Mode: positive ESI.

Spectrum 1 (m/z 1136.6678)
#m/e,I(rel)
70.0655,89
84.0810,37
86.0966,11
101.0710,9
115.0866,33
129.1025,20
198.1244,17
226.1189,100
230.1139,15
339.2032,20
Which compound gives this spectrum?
Low-mass fragments fit 129.1025 C6H13N2O+, 115.0866 C5H11N2O+, 101.0710 C4H9N2O+, 86.0966 C5H12N+, 84.0810 C5H10N+, 70.0655 C4H8N+. It comes off at 286 s.

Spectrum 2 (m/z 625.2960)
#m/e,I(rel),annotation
70.0655,100,C4H8N+
120.0809,90,C8H10N+
157.0972,23,C7H13N2O2+
165.1024,25,C9H13N2O+
166.0868,7,C9H12NO2+
185.0922,32,C8H13N2O3+
253.1185,19,C12H17N2O4+
259.1078,8,C14H15N2O3+
276.1346,13,C14H18N3O3+
350.1714,59,C17H24N3O5+
What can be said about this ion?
[M+H]+ of C31H40N6O8; a weak lead is NC(=O)CCC(NC(=O)C(N)Cc1ccccc1)C(=O)N1CCCC1C(=O)NC(CO)C(=O)NC(Cc1ccccc1)C(=O)O or something close to it. Likely class: Carboxylic acids and derivatives. Estimated probability 0.62. It comes off at 287 s.
Candidates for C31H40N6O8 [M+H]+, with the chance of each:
NC(=O)CCC(NC(=O)C(N)Cc1ccccc1)C(=O)N1CCCC1C(=O)NC(CO)C(=O)NC(Cc1ccccc1)C(=O)O (0.62)
other (0.38)

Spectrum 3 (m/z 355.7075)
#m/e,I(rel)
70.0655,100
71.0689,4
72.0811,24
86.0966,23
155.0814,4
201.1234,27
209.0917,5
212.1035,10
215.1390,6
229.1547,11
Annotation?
Low-mass fragments fit 86.0966 C5H12N+, 72.0811 C4H10N+, 70.0655 C4H8N+. It comes off at 289 s.

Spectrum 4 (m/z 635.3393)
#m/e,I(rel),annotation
70.0655,100,C4H8N+
86.0966,27,C5H12N+
98.0602,5,C5H8NO+
120.0806,5,C8H10N+
126.0551,4,C6H8NO2+
171.0763,4,C7H11N2O3+
213.0872,5,C9H13N2O4+
217.1185,29,C9H17N2O4+
296.1601,5,C14H22N3O4+
314.1715,46,C14H24N3O5+
Identity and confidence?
Likely formula C30H46N6O9 ([M+H]+, ion C30H47N6O9+). Estimated probability 0.78. It comes off at 289 s.
Candidates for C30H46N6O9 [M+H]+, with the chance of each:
CC(C)CC(NC(=O)C1CCCN1C(=O)C1CCC(=O)N1)C(=O)N1CCCC1C(=O)N1CCCC1C(=O)NC(C(=O)O)C(C)O (in silico) (0.12)
other (0.88)

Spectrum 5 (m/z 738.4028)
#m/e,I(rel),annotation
70.0655,74,C4H8N+
110.0714,47,C5H8N3+
116.0708,45,C5H10NO2+
152.0820,66,C7H10N3O+
183.1494,100,C10H19N2O+
211.1444,70,C11H19N2O2+
236.1034,40,C11H14N3O3+
247.1556,65,C13H19N4O+
264.0977,25,C12H14N3O4+
293.1610,54,
Best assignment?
Likely formula C34H55N7O11 ([M+H]+, ion C34H56N7O11+). Estimated probability 0.76. It comes off at 289 s.
Candidates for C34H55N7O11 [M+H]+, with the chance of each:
CC(C)CC(NC(=O)C1CCCN1C(=O)C(CC(C)C)NC(=O)C(Cc1cnc[nH]1)NCC(=O)C(O)C(O)C(O)CO)C(=O)N1CCCC1C(=O)O (in silico) (0.13)
other (0.87)

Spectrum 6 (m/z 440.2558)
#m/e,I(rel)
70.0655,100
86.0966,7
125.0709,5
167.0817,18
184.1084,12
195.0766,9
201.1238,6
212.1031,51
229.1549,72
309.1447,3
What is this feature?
Low-mass fragments fit 167.0817 C8H11N2O2+, 86.0966 C5H12N+, 70.0655 C4H8N+. Ranked ion formulas (unconfirmed): C25H34N3O4+ (94% of fragment height). It comes off at 293 s.

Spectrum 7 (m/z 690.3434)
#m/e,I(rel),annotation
70.0655,100,C4H8N+
72.0813,12,C4H10N+
84.0447,10,C4H6NO+
86.0968,17,C5H12N+
110.0718,13,C5H8N3+
115.0870,8,C5H11N2O+
120.0806,27,C8H10N+
155.0816,9,C7H11N2O2+
229.1549,7,C11H21N2O3+
341.1837,6,
Identity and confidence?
Likely formula C30H49N7O10 ([M+Na]+, ion C30H49N7NaO10+). Another ion of the same compound would help confirm this. Estimated probability 0.88. It comes off at 293 s.

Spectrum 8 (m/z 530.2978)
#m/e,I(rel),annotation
70.0655,100,C4H8N+
72.0811,7,C4H10N+
86.0965,17,C5H12N+
120.0810,22,C8H10N+
127.0867,26,C6H11N2O+
155.0815,25,C7H11N2O2+
217.1339,17,C13H17N2O+
229.1549,45,C11H21N2O3+
286.1776,11,
383.2295,7,C18H31N4O5+
Annotation?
[M+H]+ of C27H39N5O6; a weak lead is CCC(C)C(NC(=O)C1CCCN1C(=O)CNC(=O)C1CCCN1C(=O)C(N)Cc1ccccc1)C(=O)O or something close to it. Estimated probability 0.53. It comes off at 294 s.
Candidates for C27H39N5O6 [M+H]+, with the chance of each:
CCC(C)C(NC(=O)C1CCCN1C(=O)CNC(=O)C1CCCN1C(=O)C(N)Cc1ccccc1)C(=O)O (0.40)
CC(C)CC(NC(=O)C1CCCN1C(=O)CNC(=O)C1CCCN1C(=O)C(N)Cc1ccccc1)C(=O)O (in silico) (0.04)
other (0.56)

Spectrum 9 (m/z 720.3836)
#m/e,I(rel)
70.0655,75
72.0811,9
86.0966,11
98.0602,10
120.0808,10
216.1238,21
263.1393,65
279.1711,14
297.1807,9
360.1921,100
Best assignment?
Low-mass fragments fit 120.0808 C8H10N+, 98.0602 C5H8NO+, 86.0966 C5H12N+, 72.0811 C4H10N+, 70.0655 C4H8N+. It comes off at 296 s.

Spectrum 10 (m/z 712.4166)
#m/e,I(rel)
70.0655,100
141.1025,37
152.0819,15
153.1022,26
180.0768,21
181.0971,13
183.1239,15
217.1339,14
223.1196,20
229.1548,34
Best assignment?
Low-mass fragments fit 153.1022 C8H13N2O+, 152.0819 C7H10N3O+, 141.1025 C7H13N2O+, 70.0655 C4H8N+. It comes off at 297 s.

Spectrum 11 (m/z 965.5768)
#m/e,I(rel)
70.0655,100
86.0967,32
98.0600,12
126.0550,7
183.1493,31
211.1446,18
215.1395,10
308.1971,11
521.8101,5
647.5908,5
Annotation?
Low-mass fragments fit 126.0550 C6H8NO2+, 98.0600 C5H8NO+, 86.0967 C5H12N+, 70.0655 C4H8N+. It comes off at 301 s.

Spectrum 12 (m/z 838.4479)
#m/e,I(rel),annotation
70.0655,100,C4H8N+
155.0816,53,C7H11N2O2+
183.1495,57,C10H19N2O+
217.1338,20,C13H17N2O+
230.1140,35,C9H16N3O4+
240.1696,8,
245.1292,13,C14H17N2O2+
252.1344,19,C12H18N3O3+
337.2238,32,
365.2184,12,
What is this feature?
[M+H]+ of C41H59N9O10; a weak lead is CCC(C)C(NC(=O)C1CCCN1C(=O)CNC(=O)C1CCCN1C(=O)C(Cc1ccccc1)NC(=O)C1CCCN1)C(=O)N1CCCC1C(=O)NC(CC(N)=O)C(=O)O or something close to it. Likely class: Peptidomimetics. Estimated probability 0.51. It comes off at 304 s.
Candidates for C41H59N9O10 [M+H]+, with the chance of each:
CCC(C)C(NC(=O)C1CCCN1C(=O)CNC(=O)C1CCCN1C(=O)C(Cc1ccccc1)NC(=O)C1CCCN1)C(=O)N1CCCC1C(=O)NC(CC(N)=O)C(=O)O (0.42)
CC(C)CC(NC(=O)C1CCCN1C(=O)CNC(=O)C1CCCN1C(=O)C(Cc1ccccc1)NC(=O)C1CCCN1)C(=O)N1CCCC1C(=O)NC(CC(N)=O)C(=O)O (in silico) (0.03)
other (0.55)

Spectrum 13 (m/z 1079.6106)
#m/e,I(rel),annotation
70.0655,100,C4H8N+
86.0966,74,C5H12N+
98.0601,19,C5H8NO+
126.0551,23,C6H8NO2+
183.1490,26,C10H19N2O+
195.1128,17,C10H15N2O2+
200.1395,68,C9H18N3O2+
215.1393,33,C10H19N2O3+
228.1349,15,C10H18N3O3+
308.1960,26,
What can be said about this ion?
[M+H]+ of C49H82N12O15; a weak lead is CCC(C)C(NC(=O)C(N)CC(N)=O)C(=O)N1CCCC1C(=O)N1CCCC1C(=O)NC(CC(C)C)C(=O)NC(C(=O)NC(CCC(N)=O)C(=O)NC(C(=O)N1CCCC1C(=O)NC(C(=O)O)C(C)C)C(C)O)C(C)O or something close to it. Estimated probability 0.52. It comes off at 305 s.
Candidates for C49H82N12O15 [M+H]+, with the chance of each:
CCC(C)C(NC(=O)C(N)CC(N)=O)C(=O)N1CCCC1C(=O)N1CCCC1C(=O)NC(CC(C)C)C(=O)NC(C(=O)NC(CCC(N)=O)C(=O)NC(C(=O)N1CCCC1C(=O)NC(C(=O)O)C(C)C)C(C)O)C(C)O (0.25)
other (0.75)

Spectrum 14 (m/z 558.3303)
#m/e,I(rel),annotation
70.0655,100,C4H8N+
72.0811,16,C4H10N+
98.0602,9,C5H8NO+
126.0551,8,C6H8NO2+
136.0758,13,C8H10NO+
169.1335,6,C9H17N2O+
171.1494,10,C9H19N2O+
217.1336,6,C13H17N2O+
263.1393,72,C14H19N2O3+
360.1922,96,C19H26N3O4+
What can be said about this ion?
[M+H]+ of C29H43N5O6; probably CC(C)C(N)C(=O)NC(C(=O)N1CCCC1C(=O)N1CCCC1C(=O)NC(Cc1ccccc1)C(=O)O)C(C)C or a near isomer. Estimated probability 0.76. It comes off at 306 s.
Candidates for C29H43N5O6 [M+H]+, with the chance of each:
CC(C)C(N)C(=O)NC(C(=O)N1CCCC1C(=O)N1CCCC1C(=O)NC(Cc1ccccc1)C(=O)O)C(C)C (0.76)
other (0.24)

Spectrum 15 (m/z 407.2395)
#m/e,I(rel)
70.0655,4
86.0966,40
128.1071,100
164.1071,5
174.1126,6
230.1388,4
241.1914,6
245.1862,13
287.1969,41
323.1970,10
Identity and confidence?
Neutral losses: C6H10O5 to 245.1862. Ranked ion formulas (unconfirmed): C18H35N2O8+ (100% of fragment height). Under C18H35N2O8+: fragments: 323.1970 C17H27N2O4+, 287.1969 C14H27N2O4+, 245.1862 C12H25N2O3+, 241.1914 C13H25N2O2+, 230.1388 C11H20NO4+, 174.1126 C8H16NO3+, 164.1071 C10H14NO+, 128.1071 C7H14NO+, 86.0966 C5H12N+. It comes off at 306 s.

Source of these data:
MS platform: Q Exactive
Preparation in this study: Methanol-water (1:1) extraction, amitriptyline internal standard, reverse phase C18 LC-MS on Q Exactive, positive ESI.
Time: 12 h
Setting: anaerobic
Extract: methanol-water (1:1)
Treatment: IQ
Medium: diluted BHI
Run type: medium control
Method: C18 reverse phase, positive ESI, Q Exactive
Title: Bacteroides thetaiotaomicron
